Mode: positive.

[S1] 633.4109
83.086 <9> = C6H11+ / 95.051 <22> / 109.060 <9> / 109.101 <27> = C8H13+ / 119.085 <10> = C9H11+ / 121.101 <12> / 123.116 <23> = C9H15+ / 133.101 <11> / 135.078 <10> / 135.117 <12> / 145.102 <25> / 147.113 <9> / 159.116 <20> / 165.126 <100> = C11H17O+ / 171.116 <12> = C13H15+ / 173.096 <14> = C12H13O+ / 181.123 <15> = C11H17O2+ / 191.143 <12> = C13H19O+ / 193.158 <9> = C13H21O+ / 205.159 <9> = C14H21O+ / 209.159 <11> / 217.158 <13> = C15H21O+ / 221.150 <9> / 273.183 <35> = C18H25O2+ / 295.201 <13> / 313.217 <11> = C21H29O2+ / 615.395 <14> / 633.414 <52> = precursor
Assignment: Ion formula probably C40H57O6+. (p = 0.82). Retention 997 s.

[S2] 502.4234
95.083 <2> / 137.130 <8> / 137.159 <2> / 151.151 <5> / 177.162 <7> / 179.174 <3> / 189.170 <2> / 191.173 <3> / 193.194 <2> / 215.171 <4> / 217.198 <8> / 219.204 <3> / 229.144 <6> / 247.238 <2> / 257.216 <3> / 275.242 <2> / 313.271 <3> / 351.356 <4> / 367.335 <18> = C27H43+ loss of C5H13NO3 / 368.335 <3> / 407.369 <6> / 408.361 <4> = C29H46N+ loss of C3H10O3 / 425.375 <100> = C30H49O+ loss of C2H7NO2 / 425.449 <3> / 426.378 <19> / 467.352 <4> / 467.387 <7> = C32H51O2+ loss of H2O + NH3 / 467.461 <4>
Assignment: C32H56NO3+; most likely C32H52O3 as [M+NH4]+. No structure assigned. A better scan would help confirm this. (p = 0.88). Retention 1001 s.

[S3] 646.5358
105.070 <7> = C8H9+ / 107.085 <9> = C8H11+ / 109.101 <11> = C8H13+ / 119.084 <15> / 121.102 <21> / 123.117 <9> = C9H15+ / 133.100 <33> / 135.120 <11> / 137.096 <9> = C9H13O+ / 147.116 <19> / 149.097 <7> = C10H13O+ / 159.117 <16> / 161.133 <54> / 169.121 <36> = C10H17O2+ / 170.125 <14> / 171.117 <14> = C13H15+ / 173.131 <24> / 183.114 <17> / 197.131 <8> = C15H17+ / 201.131 <7> / 229.157 <9> = C16H21O+ / 239.178 <64> = C18H23+ / 257.191 <25> = C18H25O+ / 275.199 <100> = C18H27O2+ / 276.203 <17> / 313.271 <11> = C19H37O3+ / 593.501 <7> / 611.508 <23>
Assignment: C40H72NO5+; most likely C40H68O5 as [M+NH4]+. No structure assigned. (p = 0.79). Retention 1003 s.

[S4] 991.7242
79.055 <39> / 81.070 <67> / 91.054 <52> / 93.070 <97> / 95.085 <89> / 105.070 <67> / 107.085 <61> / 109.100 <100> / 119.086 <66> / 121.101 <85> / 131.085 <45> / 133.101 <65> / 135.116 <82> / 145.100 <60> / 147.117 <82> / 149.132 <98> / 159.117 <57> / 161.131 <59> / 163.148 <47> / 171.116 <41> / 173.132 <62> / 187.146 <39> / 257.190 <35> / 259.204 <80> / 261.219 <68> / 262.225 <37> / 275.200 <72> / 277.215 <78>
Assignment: Fragments with one fitting formula: 173.132 C13H17+, 163.148 C12H19+, 149.132 C11H17+, 131.085 C10H11+, 119.086 C9H11+, 107.085 C8H11+, 105.070 C8H9+, 95.085 C7H11+, 93.070 C7H9+, 91.054 C7H7+, 81.070 C6H9+. Retention 1004 s.

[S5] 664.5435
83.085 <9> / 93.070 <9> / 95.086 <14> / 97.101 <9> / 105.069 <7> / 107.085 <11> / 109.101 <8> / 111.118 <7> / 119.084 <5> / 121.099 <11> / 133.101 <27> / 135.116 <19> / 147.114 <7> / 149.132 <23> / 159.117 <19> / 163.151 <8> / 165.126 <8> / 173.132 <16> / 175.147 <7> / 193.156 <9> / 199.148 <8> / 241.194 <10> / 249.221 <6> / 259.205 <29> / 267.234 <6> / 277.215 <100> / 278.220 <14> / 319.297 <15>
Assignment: Fragments with one fitting formula: 173.132 C13H17+, 149.132 C11H17+, 109.101 C8H13+, 107.085 C8H11+, 105.069 C8H9+, 97.101 C7H13+, 95.086 C7H11+, 93.070 C7H9+, 83.085 C6H11+. Formula candidates: C35H74N3O8+ (score 0.20, explains 96%). Retention 1010 s.

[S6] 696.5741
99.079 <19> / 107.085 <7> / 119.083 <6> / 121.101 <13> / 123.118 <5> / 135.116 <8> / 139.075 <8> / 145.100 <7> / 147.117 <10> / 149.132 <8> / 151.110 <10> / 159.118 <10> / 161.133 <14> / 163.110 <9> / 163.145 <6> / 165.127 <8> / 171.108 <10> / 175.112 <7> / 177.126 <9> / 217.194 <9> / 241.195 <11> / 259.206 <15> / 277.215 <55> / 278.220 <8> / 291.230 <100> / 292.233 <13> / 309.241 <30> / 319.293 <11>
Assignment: Fragments with one fitting formula: 165.127 C11H17O+, 149.132 C11H17+, 107.085 C8H11+. Retention 1013 s.

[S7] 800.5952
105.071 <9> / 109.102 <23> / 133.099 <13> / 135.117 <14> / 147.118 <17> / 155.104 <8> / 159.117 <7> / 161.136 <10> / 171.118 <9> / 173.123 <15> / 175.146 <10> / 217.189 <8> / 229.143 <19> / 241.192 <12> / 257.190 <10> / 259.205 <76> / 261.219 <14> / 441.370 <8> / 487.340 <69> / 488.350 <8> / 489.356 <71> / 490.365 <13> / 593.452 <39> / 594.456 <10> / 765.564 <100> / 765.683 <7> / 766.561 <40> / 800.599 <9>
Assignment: Neutral losses: H2O + NH3 to 765.564. Fragments with one fitting formula: 109.102 C8H13+. Retention 1014 s.

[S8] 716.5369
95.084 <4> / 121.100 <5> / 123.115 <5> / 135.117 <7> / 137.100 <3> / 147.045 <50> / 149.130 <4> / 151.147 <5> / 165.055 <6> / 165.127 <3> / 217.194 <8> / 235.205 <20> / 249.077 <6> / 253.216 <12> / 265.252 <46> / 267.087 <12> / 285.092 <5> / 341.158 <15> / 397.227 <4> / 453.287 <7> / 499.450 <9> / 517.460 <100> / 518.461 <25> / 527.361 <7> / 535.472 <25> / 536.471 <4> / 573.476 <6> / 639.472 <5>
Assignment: Unassigned. Retention 1015 s.

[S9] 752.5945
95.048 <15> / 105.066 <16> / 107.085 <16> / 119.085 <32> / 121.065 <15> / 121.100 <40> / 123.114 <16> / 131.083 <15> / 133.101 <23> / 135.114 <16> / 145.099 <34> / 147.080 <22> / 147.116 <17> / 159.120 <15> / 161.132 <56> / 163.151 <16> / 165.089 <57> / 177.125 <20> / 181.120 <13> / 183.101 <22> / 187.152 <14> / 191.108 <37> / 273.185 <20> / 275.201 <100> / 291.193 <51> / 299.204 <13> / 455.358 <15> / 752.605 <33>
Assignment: Fragments with one fitting formula: 121.065 C8H9O+, 119.085 C9H11+, 107.085 C8H11+. Retention 1019 s.

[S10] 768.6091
119.085 <20> = C9H11+ / 133.104 <17> / 135.116 <28> / 147.049 <16> / 147.119 <18> / 149.137 <19> / 161.093 <12> / 161.134 <13> / 163.149 <13> / 175.149 <33> = C13H19+ / 177.163 <19> = C13H21+ / 189.160 <17> / 191.181 <16> / 203.177 <31> / 215.177 <11> / 217.191 <25> / 221.152 <16> = C14H21O2+ / 275.199 <78> = C18H27O2+ / 289.214 <12> = C19H29O2+ / 293.173 <39> = C17H25O4+ / 293.211 <83> = C18H29O3+ / 294.209 <13> / 407.360 <20> / 421.340 <25> / 423.360 <18> = C30H47O+ / 441.372 <100> = C30H49O2+ / 442.398 <12> / 455.347 <61>
Assignment: Ion formula probably C48H82NO6+. (p = 0.85). Retention 1020 s.

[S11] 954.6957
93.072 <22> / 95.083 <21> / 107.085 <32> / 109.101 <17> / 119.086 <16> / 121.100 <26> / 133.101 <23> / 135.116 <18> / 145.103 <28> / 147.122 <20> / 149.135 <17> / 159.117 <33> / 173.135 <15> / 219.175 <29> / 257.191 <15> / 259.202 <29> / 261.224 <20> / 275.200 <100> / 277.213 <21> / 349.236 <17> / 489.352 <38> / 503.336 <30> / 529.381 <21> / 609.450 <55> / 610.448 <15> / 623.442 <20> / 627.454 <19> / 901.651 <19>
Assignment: Fragments with one fitting formula: 109.101 C8H13+, 107.085 C8H11+. Retention 1021 s.

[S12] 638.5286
79.058 <7> / 81.070 <7> = C6H9+ / 93.070 <11> = C7H9+ / 97.064 <7> = C6H9O+ / 99.082 <7> / 111.079 <6> / 121.099 <6> / 131.088 <6> / 133.101 <17> / 135.116 <6> / 145.103 <7> / 147.115 <19> / 149.133 <7> = C11H17+ / 157.102 <8> / 159.121 <9> / 161.133 <6> / 163.112 <10> = C11H15O+ / 175.112 <13> = C12H15O+ / 178.135 <8> / 180.119 <11> / 193.124 <25> / 195.140 <9> / 267.159 <8> = C15H23O4+ / 276.204 <9> / 277.215 <100> = C18H29O2+ / 278.218 <8> / 294.218 <15> = C18H30O3+• / 313.274 <12> = C19H37O3+
Assignment: Ion formula probably C38H72NO6+. Retention 1030 s.

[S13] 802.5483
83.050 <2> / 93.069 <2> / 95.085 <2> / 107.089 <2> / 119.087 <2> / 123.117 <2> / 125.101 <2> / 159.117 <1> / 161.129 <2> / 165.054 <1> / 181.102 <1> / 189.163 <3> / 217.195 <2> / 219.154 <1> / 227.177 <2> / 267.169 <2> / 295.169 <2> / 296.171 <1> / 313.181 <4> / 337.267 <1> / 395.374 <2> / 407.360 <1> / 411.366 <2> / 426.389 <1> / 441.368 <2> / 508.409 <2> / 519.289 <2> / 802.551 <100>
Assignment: Fragments with one fitting formula: 123.117 C9H15+, 95.085 C7H11+, 93.069 C7H9+. Retention 1030 s.

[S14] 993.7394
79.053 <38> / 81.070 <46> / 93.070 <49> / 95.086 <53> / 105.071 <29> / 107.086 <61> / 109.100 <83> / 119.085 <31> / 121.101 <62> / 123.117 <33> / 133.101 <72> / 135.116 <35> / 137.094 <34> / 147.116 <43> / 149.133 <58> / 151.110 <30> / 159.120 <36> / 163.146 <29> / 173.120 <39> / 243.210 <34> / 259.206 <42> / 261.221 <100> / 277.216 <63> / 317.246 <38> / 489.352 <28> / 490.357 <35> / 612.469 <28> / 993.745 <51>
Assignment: Fragments with one fitting formula: 149.133 C11H17+, 123.117 C9H15+, 119.085 C9H11+, 109.100 C8H13+, 107.086 C8H11+, 95.086 C7H11+, 93.070 C7H9+, 81.070 C6H9+, 79.053 C6H7+. Retention 1030 s.

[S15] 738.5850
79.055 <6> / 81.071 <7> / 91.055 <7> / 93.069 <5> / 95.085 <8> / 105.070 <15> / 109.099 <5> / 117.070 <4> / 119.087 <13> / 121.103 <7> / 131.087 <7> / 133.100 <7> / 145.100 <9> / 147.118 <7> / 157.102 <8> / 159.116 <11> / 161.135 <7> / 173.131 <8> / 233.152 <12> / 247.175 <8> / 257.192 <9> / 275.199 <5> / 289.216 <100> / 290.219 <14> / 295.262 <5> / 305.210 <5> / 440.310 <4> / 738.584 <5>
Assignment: Fragments with one fitting formula: 157.102 C12H13+, 105.070 C8H9+, 95.085 C7H11+, 91.055 C7H7+. Retention 1031 s.

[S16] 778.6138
81.069 <30> = C6H9+ / 93.071 <33> = C7H9+ / 95.048 <38> = C6H7O+ / 95.084 <39> = C7H11+ / 105.070 <31> = C8H9+ / 107.085 <59> = C8H11+ / 109.102 <53> = C8H13+ / 111.084 <21> / 119.087 <44> / 121.101 <28> / 123.116 <21> = C9H15+ / 125.095 <35> = C8H13O+ / 133.103 <87> / 135.118 <47> / 145.101 <57> / 147.119 <26> / 149.097 <21> / 159.118 <54> / 161.128 <44> / 163.147 <23> = C12H19+ / 165.130 <24> / 173.130 <49> / 175.147 <100> = C13H19+ / 185.133 <31> = C14H17+ / 187.148 <35> = C14H19+ / 201.164 <33> = C15H21+ / 229.194 <23> = C17H25+ / 303.197 <31> = C22H25N+•
Assignment: Ion formula probably C46H84NO8+. (p = 0.82). Retention 1034 s.

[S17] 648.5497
81.070 <6> = C6H9+ / 93.070 <3> / 95.085 <3> / 109.103 <5> / 119.085 <3> / 121.103 <8> / 123.115 <15> / 135.117 <3> / 147.116 <5> / 149.096 <3> / 149.133 <7> = C11H17+ / 153.090 <6> = C9H13O2+ / 161.134 <4> / 163.148 <10> = C12H19+ / 167.107 <3> / 171.115 <3> / 189.127 <4> / 193.124 <6> / 195.138 <4> / 207.138 <13> = C13H19O2+ / 217.196 <8> = C16H25+ / 221.153 <4> = C14H21O2+ / 241.195 <7> = C18H25+ / 259.203 <11> / 277.215 <100> = C18H29O2+ / 278.218 <10> / 613.515 <16> = C40H69O4+ loss of H2O + NH3 / 614.517 <4>
Assignment: Ion formula probably C40H74NO5+. (p = 0.65). Retention 1038 s.

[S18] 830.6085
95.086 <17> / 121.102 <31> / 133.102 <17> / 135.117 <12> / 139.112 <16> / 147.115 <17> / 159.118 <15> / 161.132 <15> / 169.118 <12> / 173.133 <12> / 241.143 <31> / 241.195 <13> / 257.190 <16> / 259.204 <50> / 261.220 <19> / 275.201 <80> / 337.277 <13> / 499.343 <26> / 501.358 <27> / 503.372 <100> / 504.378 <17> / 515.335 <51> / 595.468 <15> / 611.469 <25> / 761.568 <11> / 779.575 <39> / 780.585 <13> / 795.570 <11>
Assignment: Fragments with one fitting formula: 173.133 C13H17+, 139.112 C9H15O+, 95.086 C7H11+. Retention 1039 s.

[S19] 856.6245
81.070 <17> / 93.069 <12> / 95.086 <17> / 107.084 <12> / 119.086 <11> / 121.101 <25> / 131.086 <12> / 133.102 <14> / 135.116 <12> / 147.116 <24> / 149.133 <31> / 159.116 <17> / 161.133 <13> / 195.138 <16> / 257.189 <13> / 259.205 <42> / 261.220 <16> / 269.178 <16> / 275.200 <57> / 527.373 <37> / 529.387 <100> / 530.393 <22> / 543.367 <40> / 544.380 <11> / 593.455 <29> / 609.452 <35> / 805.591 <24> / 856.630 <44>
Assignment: Fragments with one fitting formula: 149.133 C11H17+, 131.086 C10H11+, 119.086 C9H11+, 107.084 C8H11+, 95.086 C7H11+, 93.069 C7H9+, 81.070 C6H9+. Retention 1041 s.

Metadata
Source given for the study: eudicotyledons
Acquired on: Maxis II q-TOF
Preparation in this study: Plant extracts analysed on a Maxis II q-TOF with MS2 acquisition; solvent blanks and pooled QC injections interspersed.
Project: Various plant parts
Keywords: Euphorbia, LC-MS
